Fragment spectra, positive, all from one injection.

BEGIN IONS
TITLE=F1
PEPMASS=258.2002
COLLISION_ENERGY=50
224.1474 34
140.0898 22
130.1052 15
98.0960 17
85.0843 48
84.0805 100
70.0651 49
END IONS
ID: The ion is C12H25N4O2+. Likely class: Carboxylic acids and derivatives. The selected precursor is its M+1 isotope peak. Estimated probability 0.90. Retention time: 836 s.

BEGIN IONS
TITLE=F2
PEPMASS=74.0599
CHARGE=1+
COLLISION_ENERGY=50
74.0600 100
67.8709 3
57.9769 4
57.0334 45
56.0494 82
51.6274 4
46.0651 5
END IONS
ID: Ion C3H8NO+, likely [M+H]+ of C3H7NO; structure open. Estimated probability 0.89. Retention time: 835 s.
Annotated peaks: 46.0651 C2H8N+ (loss of CO) | 56.0494 C3H6N+ (loss of H2O) | 57.0334 C3H5O+ (loss of NH3) | 74.0600 precursor
Candidates for C3H7NO [M+H]+, with the chance of each: Aminoacetone, CC(=O)CN (0.39) | Propanamide, CCC(N)=O (0.09) | 2-aminoprop-2-en-1-ol, C=C(N)CO (0.03) | not listed (0.49)

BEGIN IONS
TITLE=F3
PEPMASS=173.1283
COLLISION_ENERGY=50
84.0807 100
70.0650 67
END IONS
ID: Ion C8H17N2O2+, likely [M+H]+ of C8H16N2O2; structure open. Estimated probability 0.89. Retention time: 833 s.
Annotated peaks: 70.0650 C4H8N+ | 84.0807 C5H10N+ (loss of C3H7NO2)

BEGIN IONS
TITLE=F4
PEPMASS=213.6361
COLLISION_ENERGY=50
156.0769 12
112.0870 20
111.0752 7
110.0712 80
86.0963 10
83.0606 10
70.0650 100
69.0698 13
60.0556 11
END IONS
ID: Unassigned. Retention time: 835 s.

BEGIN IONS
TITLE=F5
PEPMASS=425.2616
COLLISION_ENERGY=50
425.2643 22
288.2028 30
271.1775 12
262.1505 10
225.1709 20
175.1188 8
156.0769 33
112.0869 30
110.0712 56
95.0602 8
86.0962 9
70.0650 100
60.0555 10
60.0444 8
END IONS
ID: Tentatively CC(C)CC(NC(=O)C(N)CCCN=C(N)N)C(=O)NC(Cc1cnc[nH]1)C(=O)O or a related isomer (C18H32N8O4, [M+H]+). Likely class: Polypeptides. Estimated probability 0.52. Retention time: 835 s.
Annotated peaks: 60.0444 C2H6NO+ | 70.0650 C4H8N+ | 86.0962 C5H12N+ | 95.0602 C5H7N2+ | 110.0712 C5H8N3+ | 112.0869 C5H10N3+ | 156.0769 C6H10N3O2+ | 175.1188 C6H15N4O2+ | 225.1709 C11H21N4O+ | 262.1505 C9H20N5O4+ | 288.2028 C12H26N5O3+ | 425.2643 precursor
Candidates for C18H32N8O4 [M+H]+, with the chance of each: CC(C)CC(NC(=O)C(N)CCCN=C(N)N)C(=O)NC(Cc1cnc[nH]1)C(=O)O (0.13) | CCC(C)C(NC(=O)C(N)CCCN=C(N)N)C(=O)NC(Cc1cnc[nH]1)C(=O)O (0.06) | not listed (0.81)

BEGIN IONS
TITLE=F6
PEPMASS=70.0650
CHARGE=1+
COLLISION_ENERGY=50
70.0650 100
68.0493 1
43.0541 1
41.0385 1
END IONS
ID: The ion is C4H8N+. May be an in-source fragment. Estimated probability 0.99. Retention time: 833 s.
Annotated peaks: 41.0385 C3H5+ (loss of CH3N) | 43.0541 C3H7+ (loss of HCN) | 70.0650 precursor

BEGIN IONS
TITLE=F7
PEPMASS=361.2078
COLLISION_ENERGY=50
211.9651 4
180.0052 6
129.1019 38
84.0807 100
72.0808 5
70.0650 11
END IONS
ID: Tentatively Lys-Val-Asp, CC(C)C(NC(=O)C(N)CCCCN)C(=O)NC(CC(=O)O)C(=O)O or a related isomer (C15H28N4O6, [M+H]+). Estimated probability 0.52. Retention time: 832 s.
Annotated peaks: 70.0650 C4H8N+ | 72.0808 C4H10N+ | 84.0807 C5H10N+ | 129.1019 C6H13N2O+
Candidates for C15H28N4O6 [M+H]+, with the chance of each: Lys-Val-Asp, CC(C)C(NC(=O)C(N)CCCCN)C(=O)NC(CC(=O)O)C(=O)O (0.31) | not listed (0.69)

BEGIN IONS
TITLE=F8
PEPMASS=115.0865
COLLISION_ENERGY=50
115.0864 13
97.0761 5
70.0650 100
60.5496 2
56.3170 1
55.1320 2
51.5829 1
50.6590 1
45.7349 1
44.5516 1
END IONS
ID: The ion is C5H11N2O+. Likely class: Carboxylic acids and derivatives. Estimated probability 1.00. Retention time: 833 s.
Annotated peaks: 70.0650 C4H8N+ (loss of CH3NO) | 97.0761 C5H9N2+ (loss of H2O) | 115.0864 precursor
Candidates, with the chance of each: 3-aminopiperidin-2-one, NC1CCCNC1=O as [M+H]+ (0.14) | Ornithine, NCCCC(N)C(=O)O as [M+H-H2O]+ (0.14) | prolinamide, NC(=O)C1CCCN1 as [M+H]+ (0.07) | not listed (0.65)

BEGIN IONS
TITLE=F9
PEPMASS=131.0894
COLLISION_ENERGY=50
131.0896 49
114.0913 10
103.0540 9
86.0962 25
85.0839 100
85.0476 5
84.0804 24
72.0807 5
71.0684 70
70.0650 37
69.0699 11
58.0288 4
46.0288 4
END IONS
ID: The ion is C6H12NO2+. The selected precursor is its M+1 isotope peak. Retention time: 837 s.

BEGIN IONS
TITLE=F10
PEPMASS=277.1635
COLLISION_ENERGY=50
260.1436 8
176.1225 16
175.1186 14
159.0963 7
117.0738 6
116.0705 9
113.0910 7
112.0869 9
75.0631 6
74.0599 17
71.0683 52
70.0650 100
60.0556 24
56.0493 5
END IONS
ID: Small ions: 116.0705 C5H10NO2+, 112.0869 C5H10N3+, 74.0599 C3H8NO+, 70.0650 C4H8N+, 56.0493 C3H6N+. The spectrum may be mixed. Retention time: 835 s.

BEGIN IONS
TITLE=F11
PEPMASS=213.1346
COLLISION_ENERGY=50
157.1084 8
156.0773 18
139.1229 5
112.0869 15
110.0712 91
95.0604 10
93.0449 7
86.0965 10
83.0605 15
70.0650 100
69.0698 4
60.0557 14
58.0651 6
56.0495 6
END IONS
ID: Ion C9H17N4O2+, likely [M+H]+ of C9H16N4O2; structure open. Likely class: Carboxylic acids and derivatives. Estimated probability 0.73. Retention time: 833 s.
Annotated peaks: 56.0495 C3H6N+ | 58.0651 C3H8N+ | 69.0698 C5H9+ | 70.0650 C4H8N+ | 83.0605 C4H7N2+ | 86.0965 C5H12N+ | 93.0449 C5H5N2+ | 95.0604 C5H7N2+ | 110.0712 C5H8N3+ | 112.0869 C5H10N3+ | 139.1229 C8H15N2+ (loss of CH2N2O2) | 156.0773 C6H10N3O2+ (loss of C3H7N) | 157.1084 C6H13N4O+ (loss of C3H4O)

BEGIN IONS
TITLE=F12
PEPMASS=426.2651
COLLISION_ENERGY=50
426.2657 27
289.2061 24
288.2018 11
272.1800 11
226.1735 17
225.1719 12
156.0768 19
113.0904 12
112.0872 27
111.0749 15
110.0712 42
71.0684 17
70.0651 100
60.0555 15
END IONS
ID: Tentatively CCC(C)C(NC(=O)C(N)CCCN=C(N)N)C(=O)NC(Cc1cnc[nH]1)C(=O)O or a related isomer (C18H32N8O4, [M+H]+). The selected precursor is its M+1 isotope peak. Estimated probability 0.50. Retention time: 835 s.

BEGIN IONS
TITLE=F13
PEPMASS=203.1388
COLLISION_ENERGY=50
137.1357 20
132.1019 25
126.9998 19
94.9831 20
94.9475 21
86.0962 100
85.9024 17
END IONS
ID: Ion C9H19N2O3+, likely [M+H]+ of C9H18N2O3; structure open. Likely class: Carboxylic acids and derivatives. Estimated probability 0.87. Retention time: 836 s.
Annotated peaks: 86.0962 C5H12N+ | 132.1019 C6H14NO2+ (loss of C3H5NO)
Candidates for C9H18N2O3 [M+H]+, with the chance of each: Ala-Ile, CCC(C)C(NC(=O)C(C)N)C(=O)O (0.27) | Ala-Leu, CC(C)CC(NC(=O)C(C)N)C(=O)O (0.04) | not listed (0.69)

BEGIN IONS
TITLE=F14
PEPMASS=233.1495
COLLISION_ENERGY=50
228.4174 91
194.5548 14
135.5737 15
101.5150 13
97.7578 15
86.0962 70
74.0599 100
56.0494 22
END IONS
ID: Ion C10H21N2O4+, likely [M+H]+ of C10H20N2O4; structure open. Estimated probability 0.99. Retention time: 831 s.
Annotated peaks: 56.0494 C3H6N+ | 74.0599 C3H8NO+ | 86.0962 C5H12N+
Candidates for C10H20N2O4 [M+H]+, with the chance of each: Threonylleucine, CC(C)CC(NC(=O)C(N)C(C)O)C(=O)O (0.11) | Thr-Ile, CCC(C)C(NC(=O)C(N)C(C)O)C(=O)O (0.05) | not listed (0.84)

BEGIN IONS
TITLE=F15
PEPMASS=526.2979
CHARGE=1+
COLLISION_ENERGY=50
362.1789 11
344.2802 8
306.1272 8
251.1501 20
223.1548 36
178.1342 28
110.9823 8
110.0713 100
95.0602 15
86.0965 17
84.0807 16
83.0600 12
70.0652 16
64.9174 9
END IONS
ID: Ion C23H40N7O7+, likely [M+H]+ of C23H39N7O7; structure open. Likely class: Polypeptides. Estimated probability 0.81. Retention time: 832 s.
Annotated peaks: 70.0652 C4H8N+ | 83.0600 C4H7N2+ | 84.0807 C5H10N+ | 86.0965 C5H12N+ | 95.0602 C5H7N2+ | 110.0713 C5H8N3+ | 178.1342 C10H16N3+ | 223.1548 C11H19N4O+ | 251.1501 C12H19N4O2+ | 362.1789 C12H24N7O6+
Candidates for C23H39N7O7 [M+H]+, with the chance of each: CCC(C)C(NC(=O)C(N)Cc1cnc[nH]1)C(=O)NC(CCCCN)C(=O)NC(CCC(=O)O)C(=O)O (0.08) | CCC(C)C(NC(=O)C(N)Cc1cnc[nH]1)C(=O)NC(CCC(=O)O)C(=O)NC(CCCCN)C(=O)O (in silico) (0.04) | CC(C)CC(NC(=O)C(N)Cc1cnc[nH]1)C(=O)NC(CCC(=O)O)C(=O)NC(CCCCN)C(=O)O (in silico) (0.03) | not listed (0.85)

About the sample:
Instrument: Thermo Orbitrap Exploris 240
Sample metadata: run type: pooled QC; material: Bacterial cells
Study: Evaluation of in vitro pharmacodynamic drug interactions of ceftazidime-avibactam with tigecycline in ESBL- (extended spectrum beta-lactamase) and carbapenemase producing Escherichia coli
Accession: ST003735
